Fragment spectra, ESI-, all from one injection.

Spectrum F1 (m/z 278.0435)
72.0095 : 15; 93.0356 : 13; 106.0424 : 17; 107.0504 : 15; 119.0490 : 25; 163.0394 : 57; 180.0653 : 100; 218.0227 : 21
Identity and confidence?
Neutral losses: C2H4O2 to 218.0227, H3PO4 to 180.0653. Ranked ion formulas (unconfirmed): C9H13NO7P- 0.83; C10H13ClNO6- 0.11. The first would be C9H14NO7P as [M-H]-. Under C9H13NO7P-: fragment formulas: 218.0227 C7H9NO5P-, 180.0653 C9H10NO3-, 119.0490 C8H7O-, 107.0504 C7H7O-, 93.0356 C6H5O-, 72.0095 C2H2NO2-. Retention time: 291 s.

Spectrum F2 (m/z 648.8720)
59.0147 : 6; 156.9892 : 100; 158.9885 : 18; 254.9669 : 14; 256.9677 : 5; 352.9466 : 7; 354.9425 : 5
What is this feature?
Likely salt cluster ion: C11H13O18Na6K2-. Estimated probability 0.74. Retention time: 292 s.

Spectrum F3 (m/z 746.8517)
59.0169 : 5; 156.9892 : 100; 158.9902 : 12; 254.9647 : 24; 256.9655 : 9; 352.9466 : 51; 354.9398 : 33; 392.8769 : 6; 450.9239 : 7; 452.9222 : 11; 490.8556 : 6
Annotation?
Likely salt cluster ion: C11H16O22PNa6K2-. Estimated probability 0.61. Retention time: 292 s.

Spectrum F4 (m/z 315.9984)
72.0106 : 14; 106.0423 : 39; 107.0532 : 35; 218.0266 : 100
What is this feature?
Fragments with one fitting formula: 72.0106 C2H2NO2-. Ranked ion formulas (unconfirmed): C11H11ClN3O2S2- 0.43; C10H11N3O3PS2- 0.33. Retention time: 293 s.

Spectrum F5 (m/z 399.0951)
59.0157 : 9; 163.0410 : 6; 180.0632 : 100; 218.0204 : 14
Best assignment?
Ranked ion formulas (unconfirmed): C18H15N4O7- 0.12. Retention time: 294 s.

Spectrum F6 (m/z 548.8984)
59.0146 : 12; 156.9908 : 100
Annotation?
Likely salt cluster ion: C6H8O14F6P2Na3-. Estimated probability 0.84. Retention time: 294 s.

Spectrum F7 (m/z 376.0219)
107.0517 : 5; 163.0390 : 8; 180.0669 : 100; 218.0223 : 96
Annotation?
Best ion formula, uncertain: C17H15BrNO4-. Estimated probability 0.50. Retention time: 295 s.
Ranked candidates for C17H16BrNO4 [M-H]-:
0.09 O=C(Cc1ccc(Br)cc1)NC(Cc1ccc(O)cc1)C(=O)O
0.09 O=C(Cc1ccccc1Br)NC(Cc1ccc(O)cc1)C(=O)O (in silico)
0.82 other
Peaks:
107.0517 C7H7O-
163.0390 C9H7O3-
180.0669 C9H10NO3-

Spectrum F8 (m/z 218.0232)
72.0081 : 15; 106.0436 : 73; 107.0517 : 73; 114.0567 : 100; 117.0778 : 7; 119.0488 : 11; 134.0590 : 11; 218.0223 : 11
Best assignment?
Ranked ion formulas (unconfirmed): C7H9NO5P- 0.70; C8H9ClNO4- 0.15. The first would be C7H10NO5P as [M-H]-. Under C7H9NO5P-: peaks explained: 114.0567 C5H8NO2-, 107.0517 C7H7O-, 72.0081 C2H2NO2-. Retention time: 296 s.

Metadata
Sample origin: Homo sapiens
Acquired on: ABI Sciex 6600 TripleTOF
Preparation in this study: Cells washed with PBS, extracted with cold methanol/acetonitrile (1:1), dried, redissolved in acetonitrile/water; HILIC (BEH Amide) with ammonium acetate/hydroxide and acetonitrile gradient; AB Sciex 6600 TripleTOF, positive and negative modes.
Material: Cultured cells
Genotype: wild type
Strain: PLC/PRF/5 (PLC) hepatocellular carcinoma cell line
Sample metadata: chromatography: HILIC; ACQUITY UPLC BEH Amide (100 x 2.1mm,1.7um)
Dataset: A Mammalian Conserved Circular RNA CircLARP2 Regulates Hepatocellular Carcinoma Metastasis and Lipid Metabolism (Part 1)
